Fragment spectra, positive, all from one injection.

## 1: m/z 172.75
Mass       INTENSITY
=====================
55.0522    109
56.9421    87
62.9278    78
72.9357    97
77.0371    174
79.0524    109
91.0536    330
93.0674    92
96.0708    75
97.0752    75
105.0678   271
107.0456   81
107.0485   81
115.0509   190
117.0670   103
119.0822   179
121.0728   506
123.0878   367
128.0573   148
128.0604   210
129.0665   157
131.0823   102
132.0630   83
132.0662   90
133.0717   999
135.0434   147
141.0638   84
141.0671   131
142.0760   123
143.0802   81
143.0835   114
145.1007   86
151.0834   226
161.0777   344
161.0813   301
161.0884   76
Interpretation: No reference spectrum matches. No confident formula. Observed at 22.0 min.

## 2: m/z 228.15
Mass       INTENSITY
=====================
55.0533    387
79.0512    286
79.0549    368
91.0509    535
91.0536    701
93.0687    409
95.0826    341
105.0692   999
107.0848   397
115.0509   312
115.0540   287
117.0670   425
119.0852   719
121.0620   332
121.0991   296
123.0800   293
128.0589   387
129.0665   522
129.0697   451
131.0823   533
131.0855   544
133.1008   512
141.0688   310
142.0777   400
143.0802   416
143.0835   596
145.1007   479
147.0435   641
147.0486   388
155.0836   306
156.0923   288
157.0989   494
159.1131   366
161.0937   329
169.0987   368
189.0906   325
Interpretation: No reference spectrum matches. No confident formula. Fragments with one fitting formula: 131.0855 C10H11+, 129.0697 C10H9+, 119.0852 C9H11+, 115.0540 C9H7+. Observed at 22.0 min.

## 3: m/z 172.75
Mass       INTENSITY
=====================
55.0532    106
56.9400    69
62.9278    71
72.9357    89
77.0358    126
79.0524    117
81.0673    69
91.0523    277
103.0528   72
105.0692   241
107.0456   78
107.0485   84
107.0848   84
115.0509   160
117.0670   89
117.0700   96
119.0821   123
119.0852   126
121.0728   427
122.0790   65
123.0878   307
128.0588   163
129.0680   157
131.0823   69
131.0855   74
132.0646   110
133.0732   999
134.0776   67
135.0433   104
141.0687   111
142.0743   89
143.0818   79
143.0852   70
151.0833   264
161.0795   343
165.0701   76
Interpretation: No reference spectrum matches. No confident formula. Observed at 22.0 min.

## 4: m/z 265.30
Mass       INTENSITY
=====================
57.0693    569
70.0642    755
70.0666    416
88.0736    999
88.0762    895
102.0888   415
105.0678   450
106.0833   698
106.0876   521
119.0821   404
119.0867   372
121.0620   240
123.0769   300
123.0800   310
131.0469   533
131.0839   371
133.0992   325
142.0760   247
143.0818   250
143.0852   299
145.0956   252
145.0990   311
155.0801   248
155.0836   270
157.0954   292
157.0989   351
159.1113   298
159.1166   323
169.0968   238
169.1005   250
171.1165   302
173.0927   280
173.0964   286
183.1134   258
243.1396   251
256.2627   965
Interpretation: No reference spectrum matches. No confident formula. Observed at 22.0 min.

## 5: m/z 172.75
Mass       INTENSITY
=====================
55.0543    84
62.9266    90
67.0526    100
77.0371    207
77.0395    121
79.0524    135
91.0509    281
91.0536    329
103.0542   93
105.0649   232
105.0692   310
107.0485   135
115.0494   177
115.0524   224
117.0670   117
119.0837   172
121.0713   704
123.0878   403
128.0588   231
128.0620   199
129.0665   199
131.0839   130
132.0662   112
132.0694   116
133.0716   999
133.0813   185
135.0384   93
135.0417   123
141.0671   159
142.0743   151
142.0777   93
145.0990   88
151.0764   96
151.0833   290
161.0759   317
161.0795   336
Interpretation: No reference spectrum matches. No confident formula. Observed at 22.0 min.

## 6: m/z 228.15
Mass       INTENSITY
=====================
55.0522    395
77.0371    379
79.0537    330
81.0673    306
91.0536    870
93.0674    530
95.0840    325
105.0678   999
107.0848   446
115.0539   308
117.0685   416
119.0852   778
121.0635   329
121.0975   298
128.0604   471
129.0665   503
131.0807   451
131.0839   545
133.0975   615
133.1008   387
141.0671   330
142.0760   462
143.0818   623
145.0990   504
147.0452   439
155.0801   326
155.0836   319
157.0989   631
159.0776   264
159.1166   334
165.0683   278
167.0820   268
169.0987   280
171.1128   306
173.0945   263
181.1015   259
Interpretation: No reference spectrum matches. No confident formula. Fragments with one fitting formula: 159.1166 C12H15+, 121.0975 C4H13N2O2+, 119.0852 C9H11+, 115.0539 C9H7+. Observed at 22.0 min.

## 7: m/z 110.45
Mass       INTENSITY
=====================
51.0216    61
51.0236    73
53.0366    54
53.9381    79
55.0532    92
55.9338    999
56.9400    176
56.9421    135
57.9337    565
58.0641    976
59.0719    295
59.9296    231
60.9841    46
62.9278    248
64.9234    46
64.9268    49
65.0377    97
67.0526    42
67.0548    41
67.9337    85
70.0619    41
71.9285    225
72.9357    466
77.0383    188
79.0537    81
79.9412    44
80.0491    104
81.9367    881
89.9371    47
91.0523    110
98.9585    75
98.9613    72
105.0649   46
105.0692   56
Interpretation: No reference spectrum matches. No confident formula. Observed at 22.0 min.

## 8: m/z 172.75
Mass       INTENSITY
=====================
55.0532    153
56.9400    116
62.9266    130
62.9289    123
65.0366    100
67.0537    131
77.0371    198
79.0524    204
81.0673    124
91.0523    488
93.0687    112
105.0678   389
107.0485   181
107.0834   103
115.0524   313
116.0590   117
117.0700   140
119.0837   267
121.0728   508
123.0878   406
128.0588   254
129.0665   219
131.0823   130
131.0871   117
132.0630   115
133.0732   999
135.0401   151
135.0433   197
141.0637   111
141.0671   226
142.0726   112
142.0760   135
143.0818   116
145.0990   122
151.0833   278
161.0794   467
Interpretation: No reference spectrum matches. No confident formula. Observed at 22.0 min.

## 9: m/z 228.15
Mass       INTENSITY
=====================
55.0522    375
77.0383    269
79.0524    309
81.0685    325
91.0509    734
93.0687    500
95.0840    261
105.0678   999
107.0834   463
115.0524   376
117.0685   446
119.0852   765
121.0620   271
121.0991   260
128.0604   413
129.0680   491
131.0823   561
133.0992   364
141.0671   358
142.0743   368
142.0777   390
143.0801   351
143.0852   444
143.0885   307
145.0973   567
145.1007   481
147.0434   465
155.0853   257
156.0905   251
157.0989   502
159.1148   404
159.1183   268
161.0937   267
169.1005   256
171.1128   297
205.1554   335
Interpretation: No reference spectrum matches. No confident formula. Fragments with one fitting formula: 155.0853 C12H11+, 119.0852 C9H11+, 77.0383 C6H5+. Observed at 22.0 min.

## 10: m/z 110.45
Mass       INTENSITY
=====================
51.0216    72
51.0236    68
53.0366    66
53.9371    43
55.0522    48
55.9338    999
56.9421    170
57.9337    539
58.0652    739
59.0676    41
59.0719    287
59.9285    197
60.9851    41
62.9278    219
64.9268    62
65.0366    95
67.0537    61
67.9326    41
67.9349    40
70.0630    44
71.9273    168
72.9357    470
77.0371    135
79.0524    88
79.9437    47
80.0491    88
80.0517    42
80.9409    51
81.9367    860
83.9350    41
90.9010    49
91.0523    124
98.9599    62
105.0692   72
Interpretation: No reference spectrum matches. No confident formula. Observed at 22.1 min.

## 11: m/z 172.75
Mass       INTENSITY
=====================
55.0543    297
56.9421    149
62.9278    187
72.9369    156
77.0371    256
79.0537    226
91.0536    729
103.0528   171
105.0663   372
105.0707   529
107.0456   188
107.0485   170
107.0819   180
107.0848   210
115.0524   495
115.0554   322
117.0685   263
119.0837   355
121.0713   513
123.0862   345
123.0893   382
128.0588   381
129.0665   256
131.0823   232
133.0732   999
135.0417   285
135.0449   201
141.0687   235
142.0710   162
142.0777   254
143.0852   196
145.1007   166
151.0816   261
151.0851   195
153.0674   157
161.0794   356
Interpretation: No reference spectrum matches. No confident formula. Observed at 22.1 min.

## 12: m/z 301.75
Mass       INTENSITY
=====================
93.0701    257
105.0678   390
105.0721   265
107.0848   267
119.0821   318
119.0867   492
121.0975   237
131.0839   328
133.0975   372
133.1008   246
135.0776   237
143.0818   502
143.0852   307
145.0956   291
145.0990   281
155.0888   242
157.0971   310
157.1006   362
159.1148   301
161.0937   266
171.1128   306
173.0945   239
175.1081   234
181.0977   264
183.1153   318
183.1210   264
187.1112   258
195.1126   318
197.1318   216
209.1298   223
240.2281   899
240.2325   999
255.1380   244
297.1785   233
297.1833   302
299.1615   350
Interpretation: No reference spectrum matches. No confident formula. Fragments with one fitting formula: 93.0701 C7H9+. Observed at 22.1 min.

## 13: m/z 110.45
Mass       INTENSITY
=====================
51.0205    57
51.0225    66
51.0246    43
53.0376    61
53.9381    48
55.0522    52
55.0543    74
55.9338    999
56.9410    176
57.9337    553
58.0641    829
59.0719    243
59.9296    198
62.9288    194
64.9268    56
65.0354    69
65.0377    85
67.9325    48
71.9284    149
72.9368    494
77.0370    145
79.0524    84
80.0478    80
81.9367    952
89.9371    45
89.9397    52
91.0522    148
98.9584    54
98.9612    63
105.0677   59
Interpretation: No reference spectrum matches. No confident formula. Observed at 22.1 min.

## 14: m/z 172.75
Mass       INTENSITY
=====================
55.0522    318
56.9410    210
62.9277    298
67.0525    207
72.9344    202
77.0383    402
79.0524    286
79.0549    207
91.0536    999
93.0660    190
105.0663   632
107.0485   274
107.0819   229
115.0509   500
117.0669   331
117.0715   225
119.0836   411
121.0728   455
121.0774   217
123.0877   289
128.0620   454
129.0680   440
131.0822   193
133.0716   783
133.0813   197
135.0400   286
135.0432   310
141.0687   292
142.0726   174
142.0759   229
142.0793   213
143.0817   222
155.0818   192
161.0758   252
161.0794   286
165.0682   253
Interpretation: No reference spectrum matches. No confident formula. Observed at 22.1 min.

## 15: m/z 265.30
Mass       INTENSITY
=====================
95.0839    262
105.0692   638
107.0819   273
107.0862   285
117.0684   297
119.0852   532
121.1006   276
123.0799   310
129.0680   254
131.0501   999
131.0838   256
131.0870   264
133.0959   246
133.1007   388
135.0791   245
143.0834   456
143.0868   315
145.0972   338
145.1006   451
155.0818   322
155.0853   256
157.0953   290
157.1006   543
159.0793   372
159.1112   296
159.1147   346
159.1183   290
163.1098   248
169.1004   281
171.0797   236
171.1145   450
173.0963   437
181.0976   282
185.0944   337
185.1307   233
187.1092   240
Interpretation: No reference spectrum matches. No confident formula. Observed at 22.1 min.

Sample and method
Study organism: Water
Study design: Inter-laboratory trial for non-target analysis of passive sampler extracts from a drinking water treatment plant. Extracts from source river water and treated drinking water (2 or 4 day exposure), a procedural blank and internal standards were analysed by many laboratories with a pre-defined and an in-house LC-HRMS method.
Material: drinking water passive sampler extract
Method: in-house method, reversed-phase LC-HRMS
Accession: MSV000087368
